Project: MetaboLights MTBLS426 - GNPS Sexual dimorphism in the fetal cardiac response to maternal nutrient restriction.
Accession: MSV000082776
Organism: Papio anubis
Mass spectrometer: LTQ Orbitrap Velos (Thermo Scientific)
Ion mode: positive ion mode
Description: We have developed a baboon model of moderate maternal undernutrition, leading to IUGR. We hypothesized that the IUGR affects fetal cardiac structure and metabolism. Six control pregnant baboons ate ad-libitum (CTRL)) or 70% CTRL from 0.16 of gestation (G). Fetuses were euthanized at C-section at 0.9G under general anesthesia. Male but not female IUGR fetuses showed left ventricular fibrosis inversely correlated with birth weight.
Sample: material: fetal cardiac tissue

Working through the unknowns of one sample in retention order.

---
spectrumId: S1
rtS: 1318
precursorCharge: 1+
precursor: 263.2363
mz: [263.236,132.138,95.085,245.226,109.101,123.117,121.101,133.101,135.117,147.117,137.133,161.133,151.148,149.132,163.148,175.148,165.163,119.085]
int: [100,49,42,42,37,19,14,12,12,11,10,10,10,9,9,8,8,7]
annotation: ["C18H31O+ (precursor)",null,"C7H11+","C18H29+ (loss of H2O)","C8H13+","C9H15+","C9H13+","C10H13+","C10H15+","C11H15+","C10H17+","C12H17+","C11H19+","C11H17+","C12H19+","C13H19+ (loss of C5H12O)","C12H21+ (loss of C6H10O)","C9H11+"]
Interpretation: Composition C18H31O+; not identified further. Estimated probability 1.00.

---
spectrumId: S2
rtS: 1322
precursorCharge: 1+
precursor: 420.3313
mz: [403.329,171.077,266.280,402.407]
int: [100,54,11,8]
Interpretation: Best ion formula, uncertain: C22H46NO6+. Estimated probability 0.43.

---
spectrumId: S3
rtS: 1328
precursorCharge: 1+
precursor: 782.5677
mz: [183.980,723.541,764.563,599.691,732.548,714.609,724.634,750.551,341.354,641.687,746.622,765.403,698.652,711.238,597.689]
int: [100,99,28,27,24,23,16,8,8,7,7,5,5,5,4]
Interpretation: Best ion formula, uncertain: C44H81NO8P+. Much of the strong signal is not assigned to this ion.

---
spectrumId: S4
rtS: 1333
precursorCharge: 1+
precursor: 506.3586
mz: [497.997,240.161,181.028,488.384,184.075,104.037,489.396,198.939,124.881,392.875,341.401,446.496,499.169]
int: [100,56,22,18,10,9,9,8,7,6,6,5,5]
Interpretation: Best ion formula, uncertain: C26H53NO6P+.

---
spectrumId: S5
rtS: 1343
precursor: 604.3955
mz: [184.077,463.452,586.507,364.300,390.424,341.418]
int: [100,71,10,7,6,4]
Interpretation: Best ion formula, uncertain: C31H59NO8P+.

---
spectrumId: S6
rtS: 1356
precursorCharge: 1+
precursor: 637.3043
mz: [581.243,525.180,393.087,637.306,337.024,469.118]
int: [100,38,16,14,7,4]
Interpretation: Candidate ion formulas, none certain: C29H49O15+ (92% of fragment height). If right, neutral C29H48O15, [M+H]+. Under C29H49O15+: fragments: 581.243 C25H41O15+, 525.180 C21H33O15+, 469.118 C17H25O15+, 393.087 C11H21O15+, 337.024 C7H13O15+. Precursor loses C4H8 to 581.243.

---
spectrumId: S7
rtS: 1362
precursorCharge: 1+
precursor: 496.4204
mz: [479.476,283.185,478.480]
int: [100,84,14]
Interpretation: Composition C26H58NO7+; not identified further. This scan alone may not settle the call. Much of the strong signal is not assigned to this ion.

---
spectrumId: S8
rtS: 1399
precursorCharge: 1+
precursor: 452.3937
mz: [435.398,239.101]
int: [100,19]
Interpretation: Best ion formula, uncertain: C24H54NO6+. This scan alone may not settle the call. Much of the strong signal is not assigned to this ion.

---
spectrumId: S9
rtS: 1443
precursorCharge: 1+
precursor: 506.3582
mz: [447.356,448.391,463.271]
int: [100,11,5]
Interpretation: Best ion formula, uncertain: C26H53NO6P+.

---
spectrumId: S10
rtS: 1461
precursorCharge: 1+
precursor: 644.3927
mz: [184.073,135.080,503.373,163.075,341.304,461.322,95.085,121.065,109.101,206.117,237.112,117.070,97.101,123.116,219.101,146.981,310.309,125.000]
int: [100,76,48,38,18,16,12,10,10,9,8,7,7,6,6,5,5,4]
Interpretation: Candidate ion formulas, none certain: C40H54NO6+ (92% of fragment height). Precursor loses C2H8NO4P to 503.373. Fragments with one fitting formula: 135.080 C9H11O+, 123.116 C9H15+, 121.065 C8H9O+, 117.070 C9H9+, 109.101 C8H13+, 97.101 C7H13+, 95.085 C7H11+.

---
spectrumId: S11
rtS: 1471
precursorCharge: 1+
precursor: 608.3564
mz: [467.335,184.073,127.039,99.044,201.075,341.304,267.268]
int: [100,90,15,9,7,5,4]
annotation: ["C27H47O6+","C5H15NO4P+","C6H7O3+","C5H7O2+","C9H13O5+","C21H41O3+","C18H35O+"]
Interpretation: Best ion formula, uncertain: C29H55NO10P+. Estimated probability 0.53.

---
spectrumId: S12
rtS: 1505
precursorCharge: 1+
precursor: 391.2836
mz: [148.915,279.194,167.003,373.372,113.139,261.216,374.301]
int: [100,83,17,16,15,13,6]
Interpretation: Best ion formula, uncertain: C24H39O4+. Much of the strong signal is not assigned to this ion.

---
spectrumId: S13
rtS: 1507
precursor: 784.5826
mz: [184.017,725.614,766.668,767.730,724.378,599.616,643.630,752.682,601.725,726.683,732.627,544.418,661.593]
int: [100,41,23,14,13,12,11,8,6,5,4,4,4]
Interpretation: Best ion formula, uncertain: C44H83NO8P+.

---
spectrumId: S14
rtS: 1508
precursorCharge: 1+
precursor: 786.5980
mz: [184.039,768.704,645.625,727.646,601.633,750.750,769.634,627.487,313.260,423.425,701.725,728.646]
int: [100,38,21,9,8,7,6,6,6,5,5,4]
annotation: ["C11H6NO2+",null,null,null,null,null,null,null,null,null,null,null]
Interpretation: Best ion formula, uncertain: C44H85NO8P+. Class: Glycerophospholipids. Estimated probability 0.63.

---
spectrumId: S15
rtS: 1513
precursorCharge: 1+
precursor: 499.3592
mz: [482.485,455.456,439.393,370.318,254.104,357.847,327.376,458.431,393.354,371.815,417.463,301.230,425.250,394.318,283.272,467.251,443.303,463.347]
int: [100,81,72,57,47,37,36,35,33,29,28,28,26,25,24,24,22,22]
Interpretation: Precursor loses C5H7NO3 to 370.318.

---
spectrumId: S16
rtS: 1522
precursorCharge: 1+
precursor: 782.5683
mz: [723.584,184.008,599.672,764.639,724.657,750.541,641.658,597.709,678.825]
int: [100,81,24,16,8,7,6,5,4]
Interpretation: Best ion formula, uncertain: C44H81NO8P+. Much of the strong signal is not assigned to this ion.

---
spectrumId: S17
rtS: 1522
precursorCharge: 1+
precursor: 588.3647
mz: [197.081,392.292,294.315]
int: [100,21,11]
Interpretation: Candidate ion formulas, none certain: C30H55NO8P+ (100% of fragment height). If right, neutral C30H54NO8P, [M+H]+. Under C30H55NO8P+: fragment formulas: 392.292 C20H43NO4P+, 294.315 C20H40N+, 197.081 C10H13O4+.

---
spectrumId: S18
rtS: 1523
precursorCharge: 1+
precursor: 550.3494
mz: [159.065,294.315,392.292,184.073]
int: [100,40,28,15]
annotation: ["C7H11O4+","C20H40N+","C20H43NO4P+","C5H15NO4P+"]
Interpretation: [M+H]+ of C27H52NO8P; a weak lead is CCCCCCCCCCCCC=COCC(COP(=O)(O)OCCNC(=O)CCCCC)OC(C)=O or something close to it. Class: Glycerophospholipids. Estimated probability 0.51.

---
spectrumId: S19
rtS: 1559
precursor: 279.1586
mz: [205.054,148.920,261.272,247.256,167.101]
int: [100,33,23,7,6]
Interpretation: Composition C16H23O4+; not identified further. This scan alone may not settle the call. Much of the strong signal is not assigned to this ion.

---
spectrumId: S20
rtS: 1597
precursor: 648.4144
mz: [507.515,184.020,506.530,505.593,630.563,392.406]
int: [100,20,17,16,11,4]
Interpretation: Best ion formula, uncertain: C33H61NO9P+. What was isolated is the M+2 isotope of that ion.

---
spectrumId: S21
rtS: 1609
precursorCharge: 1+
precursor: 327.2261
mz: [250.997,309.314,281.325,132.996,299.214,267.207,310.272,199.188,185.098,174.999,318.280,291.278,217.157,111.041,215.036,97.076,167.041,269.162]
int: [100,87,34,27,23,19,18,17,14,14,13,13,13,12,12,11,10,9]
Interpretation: Precursor loses C2H4O2 to 267.207. Fragments with one fitting formula: 97.076 C5H9N2+.

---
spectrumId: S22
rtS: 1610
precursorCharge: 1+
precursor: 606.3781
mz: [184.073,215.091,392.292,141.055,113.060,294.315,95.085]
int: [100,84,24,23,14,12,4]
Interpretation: Candidate ion formulas, none certain: C37H52NO6+ (98% of fragment height). Under C37H52NO6+: fragment formulas: 294.315 C20H40N+, 215.091 C10H15O5+, 141.055 C7H9O3+, 113.060 C6H9O2+, 95.085 C7H11+.

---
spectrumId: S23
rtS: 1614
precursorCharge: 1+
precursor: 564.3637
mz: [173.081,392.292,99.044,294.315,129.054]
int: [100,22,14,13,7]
annotation: ["C8H13O4+","C20H43NO4P+","C5H7O2+","C20H40N+","C6H9O3+"]
Interpretation: C28H55NO8P+; most likely C28H54NO8P as [M+H]+. No structure assigned. Class: Glycerophospholipids. Estimated probability 0.89.

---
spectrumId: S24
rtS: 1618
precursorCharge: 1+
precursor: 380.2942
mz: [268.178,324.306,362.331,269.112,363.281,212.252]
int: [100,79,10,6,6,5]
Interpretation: Composition C26H38NO+; not identified further. This scan alone may not settle the call. Much of the strong signal is not assigned to this ion.

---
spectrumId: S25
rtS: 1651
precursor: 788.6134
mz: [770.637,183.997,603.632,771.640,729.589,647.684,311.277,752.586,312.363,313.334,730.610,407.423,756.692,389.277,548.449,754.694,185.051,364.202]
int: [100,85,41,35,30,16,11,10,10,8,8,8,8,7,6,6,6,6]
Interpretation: Best ion formula, uncertain: C44H87NO8P+. Much of the strong signal is not assigned to this ion.
